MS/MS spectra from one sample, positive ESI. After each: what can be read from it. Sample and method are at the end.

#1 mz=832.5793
strong (>30%): 649.516 146.982 [C2H5NaO4P+]
medium (5-30%): 627.534 773.508 [C43H75NaO8P+] 341.305 [C21H41O3+]
weak (<5%): 489.237 [C25H39NaO6P+]
Result: A weak lead: PC 38:4, C46H84NO8P, [M+Na]+. Retention 20.6 min.

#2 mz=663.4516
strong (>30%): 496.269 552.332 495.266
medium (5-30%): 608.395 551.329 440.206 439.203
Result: Likely Tris(2,4-di-tert-butylphenyl)phosphate, CC(C)(C)c1ccc(OP(=O)(Oc2ccc(C(C)(C)C)cc2C(C)(C)C)Oc2ccc(C(C)(C)C)cc2C(C)(C)C)c(C(C)(C)C)c1 (C42H63O4P, [M+H]+). Retention 21.0 min.

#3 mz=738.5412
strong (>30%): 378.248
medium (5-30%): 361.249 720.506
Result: Composition C42H77NO7P+; not identified further. A better scan would help confirm this. Retention 21.0 min.

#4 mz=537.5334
strong (>30%): 282.279 [C18H36NO+] 299.306 [C18H39N2O+]
medium (5-30%): 281.295 [C18H37N2+] 254.248 [C16H32NO+] 310.310 [C20H40NO+] 283.282 271.275 [C16H35N2O+] 327.337 [C20H43N2O+] 300.309 253.264 [C16H33N2+] 309.326 [C20H41N2+]
Result: [M+H]+ of C34H68N2O2; a weak lead is N-[2-(hexadecanoylamino)ethyl]hexadecanamide, CCCCCCCCCCCCCCCC(=O)NCCNC(=O)CCCCCCCCCCCCCCC or something close to it. Retention 21.2 min.
Chance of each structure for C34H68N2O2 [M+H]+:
N-[2-(hexadecanoylamino)ethyl]hexadecanamide, CCCCCCCCCCCCCCCC(=O)NCCNC(=O)CCCCCCCCCCCCCCC (0.57)
CCCCCCCCCCCCCCCCCC(=O)NCCNC(=O)CCCCCCCCCCCCC (in silico) (0.04)
not listed (0.39)

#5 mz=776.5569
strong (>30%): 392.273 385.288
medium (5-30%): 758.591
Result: Ion formula probably C45H79NO7P+. A better scan would help confirm this. Retention 21.3 min.

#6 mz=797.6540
strong (>30%): 184.073 [C5H15NO4P+]
medium (5-30%): 657.522 [C38H74O6P+] 755.498 185.077 164.008 487.222 120.966 307.299 [C21H39O+]
weak (<5%): 125.000 [C2H6O4P+]
Result: Ion formula probably C46H90N2O6P+. A better scan would help confirm this. Retention 21.4 min.

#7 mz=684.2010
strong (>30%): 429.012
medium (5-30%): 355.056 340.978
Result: Reads as siloxane background ion. A better scan would help confirm this. Retention 21.6 min.

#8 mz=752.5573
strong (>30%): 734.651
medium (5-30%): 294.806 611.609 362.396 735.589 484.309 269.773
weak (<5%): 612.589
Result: Ion formula probably C43H79NO7P+. A better scan would help confirm this. Much of the strong signal is not assigned to this ion. Retention 21.6 min.

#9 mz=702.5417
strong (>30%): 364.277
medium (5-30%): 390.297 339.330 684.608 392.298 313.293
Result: C39H77NO7P+; most likely C39H76NO7P as [M+H]+. No structure assigned. A better scan would help confirm this. Retention 21.6 min.

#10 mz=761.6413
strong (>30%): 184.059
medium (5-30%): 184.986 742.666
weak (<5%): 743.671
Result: Ion formula probably C43H88N2O6P+. What was isolated is the M+2 isotope of that ion. Retention 21.8 min.

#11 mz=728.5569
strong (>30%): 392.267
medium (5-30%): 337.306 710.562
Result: Ion formula probably C41H79NO7P+. Retention 21.9 min.

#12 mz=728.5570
strong (>30%): 392.260 [C26H34NO2+]
medium (5-30%): 337.278 710.548 [C41H77NO6P+]
Result: Ion formula probably C41H79NO7P+. Retention 22.1 min.

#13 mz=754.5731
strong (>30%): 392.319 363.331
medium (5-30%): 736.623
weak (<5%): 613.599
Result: Ion formula probably C43H81NO7P+. Retention 22.2 min.

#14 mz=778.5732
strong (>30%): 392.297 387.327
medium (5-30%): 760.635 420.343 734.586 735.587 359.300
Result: Ion formula probably C45H81NO7P+. Retention 22.2 min.

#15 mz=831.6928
strong (>30%): 184.073 [C5H15NO4P+]
Result: C47H96N2O7P+; most likely C47H95N2O7P as [M+H]+. No structure assigned. Retention 22.4 min.

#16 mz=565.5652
strong (>30%): 282.279 [C18H36NO+] 310.310 [C20H40NO+] 327.337 [C20H43N2O+] 299.306 [C18H39N2O+]
medium (5-30%): 281.296 [C18H37N2+] 309.327 [C20H41N2+] 311.314 283.282 328.340 300.309
weak (<5%): 565.568 [C36H73N2O2+ precursor]
Result: Likely N-[2-(hexadecanoylamino)ethyl]octadecanamide, CCCCCCCCCCCCCCCCCC(=O)NCCNC(=O)CCCCCCCCCCCCCCC or a close isomer (C36H72N2O2, [M+H]+). Retention 22.7 min.
Chance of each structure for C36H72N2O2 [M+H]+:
N-[2-(hexadecanoylamino)ethyl]octadecanamide, CCCCCCCCCCCCCCCCCC(=O)NCCNC(=O)CCCCCCCCCCCCCCC (0.73)
not listed (0.27)

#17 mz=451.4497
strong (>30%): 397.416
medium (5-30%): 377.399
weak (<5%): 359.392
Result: Ion formula probably C30H59O2+. This ion alone may not settle the call. Retention 23.0 min.

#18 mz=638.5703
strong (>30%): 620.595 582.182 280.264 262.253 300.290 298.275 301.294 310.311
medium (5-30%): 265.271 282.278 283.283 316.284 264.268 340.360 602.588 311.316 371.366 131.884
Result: Ion formula probably C39H76NO5+. Retention 23.3 min.

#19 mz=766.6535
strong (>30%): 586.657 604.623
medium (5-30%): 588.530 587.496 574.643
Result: Composition C46H88NO7+; not identified further. A better scan would help confirm this. Retention 23.4 min.

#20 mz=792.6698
strong (>30%): 264.269 [C18H34N+]
medium (5-30%): 252.269 [C17H34N+] 282.279 [C18H36NO+] 265.272
weak (<5%): 184.074 614.623 [C42H80NO+]
Result: Probably HexCer 42:2;O2, C48H91NO8, as [M+H-H2O]+. Retention 23.4 min.

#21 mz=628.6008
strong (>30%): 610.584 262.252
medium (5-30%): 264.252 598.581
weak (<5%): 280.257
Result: Ion formula probably C42H78NO2+. Retention 23.5 min.

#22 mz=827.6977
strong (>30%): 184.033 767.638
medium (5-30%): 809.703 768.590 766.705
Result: Ion formula probably C48H96N2O6P+. A better scan would help confirm this. Retention 23.6 min.

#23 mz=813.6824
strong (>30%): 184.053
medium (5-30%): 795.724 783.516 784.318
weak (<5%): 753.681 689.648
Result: Ion formula probably C47H94N2O6P+. A better scan would help confirm this. Retention 23.7 min.

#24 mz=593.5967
strong (>30%): 310.310 [C20H40NO+] 327.337 [C20H43N2O+]
medium (5-30%): 309.327 [C20H41N2+] 311.314 328.340
Result: Likely CCCCCCCCCCCCCCCCCC(=O)NCCNC(=O)CCCCCCCCCCCCCCCCC or a close isomer (C38H76N2O2, [M+H]+). Retention 23.7 min.
Chance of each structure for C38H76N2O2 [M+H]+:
CCCCCCCCCCCCCCCCCC(=O)NCCNC(=O)CCCCCCCCCCCCCCCCC (0.75)
not listed (0.25)

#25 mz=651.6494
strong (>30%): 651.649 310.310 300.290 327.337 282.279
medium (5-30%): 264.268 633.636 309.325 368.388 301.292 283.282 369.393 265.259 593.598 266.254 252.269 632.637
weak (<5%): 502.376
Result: Reads as inorganic or metal-containing ion. A better scan would help confirm this. Retention 23.8 min.

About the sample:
Organism: Homo sapiens
Sample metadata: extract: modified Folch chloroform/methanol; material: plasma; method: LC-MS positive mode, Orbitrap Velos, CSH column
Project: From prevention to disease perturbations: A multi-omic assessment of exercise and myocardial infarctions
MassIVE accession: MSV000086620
